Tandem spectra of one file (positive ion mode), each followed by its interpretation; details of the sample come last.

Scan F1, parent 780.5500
strong (>30%): 146.9821 [C2H5NaO4P+] 575.5048 [C37H67O4+] 597.4863 721.4793 [C39H71NaO8P+ loss of C3H9N]
medium (5-30%): 184.0739 780.5529 [precursor]
Result: C42H80NNaO8P+; most likely C42H80NO8P as [M+Na]+. No structure assigned. Class: Glycerophospholipids. Estimated probability 0.83. Retention 19.4 min.

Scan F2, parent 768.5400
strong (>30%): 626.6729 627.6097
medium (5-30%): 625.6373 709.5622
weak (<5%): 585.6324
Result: Tentative composition C43H77NO8P+. The selected precursor is its M+2 isotope peak. Retention 19.6 min.

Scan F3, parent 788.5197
strong (>30%): 164.0087 [C2H8NNaO4P+] 647.5020
medium (5-30%): 120.9663 184.0738 339.2900 [C21H39O3+] 463.2230 [C23H37NaO6P+] 625.5204 [C41H69O4+] 745.4799 [C41H71NaO8P+ loss of C2H5N]
weak (<5%): 185.0774 186.0782 441.2386 665.5130
Result: Tentative composition C43H76NNaO8P+. Class: Glycerophospholipids. Estimated probability 0.84. Retention 19.7 min.

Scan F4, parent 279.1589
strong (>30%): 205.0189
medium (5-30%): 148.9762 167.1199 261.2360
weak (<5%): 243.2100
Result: Composition C16H23O4+; not identified further. This scan alone may not settle the call. Much of the strong signal is not assigned to this ion. Retention 19.8 min.

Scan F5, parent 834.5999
strong (>30%): 184.0602 [C8H10NO4+]
medium (5-30%): 774.5918 775.5635 [C46H80O7P+ loss of C2H5NO]
weak (<5%): 650.6475
Result: C48H85NO8P+; most likely C48H84NO8P as [M+H]+. No structure assigned. This scan alone may not settle the call. Estimated probability 0.77. Retention 19.9 min.

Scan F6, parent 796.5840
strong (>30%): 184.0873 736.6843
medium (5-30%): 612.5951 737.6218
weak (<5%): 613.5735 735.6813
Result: Tentative composition C45H83NO8P+. This scan alone may not settle the call. Retention 19.9 min.

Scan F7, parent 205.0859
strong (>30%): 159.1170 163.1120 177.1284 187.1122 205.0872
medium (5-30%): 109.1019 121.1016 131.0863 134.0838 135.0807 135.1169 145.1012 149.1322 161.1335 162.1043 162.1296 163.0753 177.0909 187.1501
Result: Tentative composition C12H13O3+. This spectrum alone may not be enough to confirm it. Retention 20.1 min.

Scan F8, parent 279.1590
strong (>30%): 205.0867 [C12H13O3+ loss of C4H10O]
medium (5-30%): 149.0511 167.0430 261.2214
Result: Tentative composition C16H23O4+. Estimated probability 0.87. Retention 20.2 min.

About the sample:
Species: Homo sapiens
Instrument: LTQ Orbitrap Velos
Run details: time: 8 h; material: hepatocarcinoma cell line cells; method: lipidomics LC-MS/MS positive mode, LTQ Orbitrap Velos; extract: chloroform/methanol lipid phase (MPLEx); treatment: Ebola virus infection
Data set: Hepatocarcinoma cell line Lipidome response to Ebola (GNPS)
Keywords: omics, lipidomics, Ebola
